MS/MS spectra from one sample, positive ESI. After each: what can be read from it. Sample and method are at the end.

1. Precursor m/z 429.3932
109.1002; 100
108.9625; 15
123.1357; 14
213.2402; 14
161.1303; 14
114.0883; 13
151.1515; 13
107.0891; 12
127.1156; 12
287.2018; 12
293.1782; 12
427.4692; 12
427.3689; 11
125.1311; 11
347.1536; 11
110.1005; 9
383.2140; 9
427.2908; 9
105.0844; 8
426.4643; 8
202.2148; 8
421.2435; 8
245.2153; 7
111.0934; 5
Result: Ion formula probably C26H53O4+. It comes off at 544 s.

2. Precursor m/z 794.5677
184.0729; 100 C5H15NO4P+
653.5538; 22 C43H73O4+ (loss of C2H8NO4P)
654.5502; 21
164.0074; 18
735.5844; 17
651.5406; 15
606.5437; 15 C38H72NO4+ (loss of C7H9O4P)
195.1158; 14 C15H15+
494.5654; 14 C34H72N+
133.0900; 14
142.1693; 14
341.1736; 12
652.5364; 12
185.0789; 12
365.3043; 12 C23H41O3+
342.3201; 12
758.7083; 12
358.3020; 11
655.5576; 11
738.5571; 11 C43H79O7P+•
791.5220; 11
317.2014; 11
666.5035; 11
454.4814; 11
495.5792; 11
449.4104; 10 C26H58O3P+
482.5330; 10
539.0978; 10
Result: Ion formula probably C45H81NO8P+. (p = 0.57). It comes off at 557 s.

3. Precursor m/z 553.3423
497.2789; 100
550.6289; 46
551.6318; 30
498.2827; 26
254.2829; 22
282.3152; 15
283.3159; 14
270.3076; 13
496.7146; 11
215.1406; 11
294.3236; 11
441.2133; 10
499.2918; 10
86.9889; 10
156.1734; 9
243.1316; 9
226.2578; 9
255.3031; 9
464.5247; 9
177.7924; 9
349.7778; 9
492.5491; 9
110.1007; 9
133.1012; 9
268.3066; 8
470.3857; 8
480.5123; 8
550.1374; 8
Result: Neutral losses: C4H8 to 497.2789. Small ions: 133.1012 C10H13+. It comes off at 580 s.

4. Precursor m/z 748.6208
184.0741; 100 C5H15NO4P+
605.5503; 48 C39H73O4+ (loss of C3H14NO3P)
494.5633; 28 C34H72N+
385.2759; 21
748.6158; 20 C42H87NO7P+ precursor
604.5361; 19
482.5359; 19
746.8514; 17
495.5753; 17
745.8184; 15
745.5791; 14
109.1042; 13
746.6053; 13
729.5976; 13
296.0594; 12
730.5751; 12
296.2715; 11
369.3622; 11
468.5266; 11
424.3111; 11
606.5510; 11
402.9870; 11
496.5657; 11
576.5961; 11
138.0474; 10
339.2529; 10 C20H35O4+
364.2630; 10
468.3631; 10
Result: Ion formula probably C42H87NO7P+. (p = 0.74). It comes off at 584 s.

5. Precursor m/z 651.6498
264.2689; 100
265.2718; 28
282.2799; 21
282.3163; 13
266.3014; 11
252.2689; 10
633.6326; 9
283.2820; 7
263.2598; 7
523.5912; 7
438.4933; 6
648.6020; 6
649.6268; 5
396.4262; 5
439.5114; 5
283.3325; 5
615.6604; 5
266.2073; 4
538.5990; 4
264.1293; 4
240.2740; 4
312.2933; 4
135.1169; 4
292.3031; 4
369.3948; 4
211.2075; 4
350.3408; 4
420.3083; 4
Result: Tentatively the lipid Cer 42:1;O2 (C42H83NO3, [M+H]+). What was isolated is the M+1 isotope of that ion. (p = 0.50). It comes off at 622 s.

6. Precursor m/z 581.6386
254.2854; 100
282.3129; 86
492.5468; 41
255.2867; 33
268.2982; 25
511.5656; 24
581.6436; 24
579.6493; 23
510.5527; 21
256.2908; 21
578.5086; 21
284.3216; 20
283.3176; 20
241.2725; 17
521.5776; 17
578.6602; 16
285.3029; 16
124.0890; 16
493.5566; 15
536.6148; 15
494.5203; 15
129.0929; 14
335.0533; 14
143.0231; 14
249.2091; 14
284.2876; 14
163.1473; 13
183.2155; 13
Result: Neutral losses: CH3NO to 536.6148. Small ions: 163.1473 C12H19+. It comes off at 624 s.

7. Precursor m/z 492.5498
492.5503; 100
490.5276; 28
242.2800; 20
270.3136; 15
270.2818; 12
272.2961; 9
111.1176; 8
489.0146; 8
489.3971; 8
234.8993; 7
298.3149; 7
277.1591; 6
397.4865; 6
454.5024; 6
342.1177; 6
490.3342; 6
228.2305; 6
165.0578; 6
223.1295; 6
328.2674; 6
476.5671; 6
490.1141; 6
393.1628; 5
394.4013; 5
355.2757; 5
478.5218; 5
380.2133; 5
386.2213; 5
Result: Small ions: 111.1176 C8H15+. It comes off at 687 s.

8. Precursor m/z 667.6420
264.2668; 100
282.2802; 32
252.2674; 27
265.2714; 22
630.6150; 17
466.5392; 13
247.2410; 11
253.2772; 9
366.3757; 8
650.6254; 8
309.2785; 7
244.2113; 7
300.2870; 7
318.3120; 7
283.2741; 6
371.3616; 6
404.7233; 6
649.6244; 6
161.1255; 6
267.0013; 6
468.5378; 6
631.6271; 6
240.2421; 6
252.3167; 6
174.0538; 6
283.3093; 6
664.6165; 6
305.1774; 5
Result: Tentatively the lipid Cer 42:1;O3 (C42H83NO4, [M+H]+). What was isolated is the M+1 isotope of that ion. (p = 0.64). It comes off at 692 s.

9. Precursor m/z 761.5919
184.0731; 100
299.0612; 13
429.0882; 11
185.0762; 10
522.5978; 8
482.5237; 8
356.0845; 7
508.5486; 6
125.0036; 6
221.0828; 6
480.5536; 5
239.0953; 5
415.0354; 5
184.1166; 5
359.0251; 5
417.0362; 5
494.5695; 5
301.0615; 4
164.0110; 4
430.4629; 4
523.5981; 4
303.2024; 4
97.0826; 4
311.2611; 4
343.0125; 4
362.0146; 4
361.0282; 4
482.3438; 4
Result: Likely formula C42H82NO8P ([M+H]+, ion C42H83NO8P+). What was isolated is the M+1 isotope of that ion. (p = 0.76). It comes off at 752 s.

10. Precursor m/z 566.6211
282.3151; 100 C19H40N+
510.5580; 61 C34H72NO+ (loss of C4H8)
283.3220; 36
566.6237; 28 C38H80NO+ precursor
284.3226; 26
521.5911; 26
520.5801; 24 C36H74N+ (loss of C2H6O)
254.2843; 24 C17H36N+
511.5631; 19
550.5571; 19
264.2668; 18
268.3045; 15
256.2640; 14 C16H34NO+
270.3167; 13 C18H40N+
564.6051; 13
244.2677; 11
254.3198; 11
130.0530; 10
257.2701; 10
239.2547; 10
255.2916; 9
564.6335; 9
267.3008; 9
310.3513; 9
345.1911; 9
399.3395; 9
478.5374; 9
241.2728; 8
Result: Ion formula probably C38H80NO+. This scan alone may not settle the call. (p = 0.50). It comes off at 759 s.

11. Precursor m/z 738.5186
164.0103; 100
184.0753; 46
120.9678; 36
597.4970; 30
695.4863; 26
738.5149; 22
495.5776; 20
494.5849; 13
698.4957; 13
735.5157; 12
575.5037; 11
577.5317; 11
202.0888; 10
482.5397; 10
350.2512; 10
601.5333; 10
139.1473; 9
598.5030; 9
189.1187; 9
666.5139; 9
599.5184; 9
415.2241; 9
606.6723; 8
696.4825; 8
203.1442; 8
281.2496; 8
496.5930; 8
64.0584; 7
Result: Neutral losses: C2H8NO4P to 597.4970. Small ions: 139.1473 C10H19+. It comes off at 782 s.

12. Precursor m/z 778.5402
184.0735; 100 C5H15NO4P+
597.4873; 16
721.4744; 12
599.5027; 11 C39H67O4+ (loss of C5H10NO4P)
146.9825; 10
722.4841; 10
719.4652; 9 C41H68O8P+ (loss of C3H9N)
596.4719; 8
595.4626; 8
387.2926; 7
483.8854; 7
185.0723; 7
725.5718; 7
592.6429; 6
102.0646; 6
511.3841; 6
723.6170; 6
282.9238; 6
451.9382; 6
723.4955; 6 C41H72O8P+ (loss of C3H5N)
313.2946; 5
441.9912; 5
598.4858; 5
616.9667; 5
164.1144; 5
524.3118; 5 C28H47NO6P+
574.5018; 5
328.9559; 5
Result: Likely formula C44H76NO8P ([M+H]+, ion C44H77NO8P+). (p = 0.96). It comes off at 797 s.

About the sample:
Source given for the study: Pseudomonas aeruginosa group
MS platform: maXis
Sample metadata: setting: pH 8; material: sputum culture in artificial CF medium
Dataset: WinCF pH Experiments
Repository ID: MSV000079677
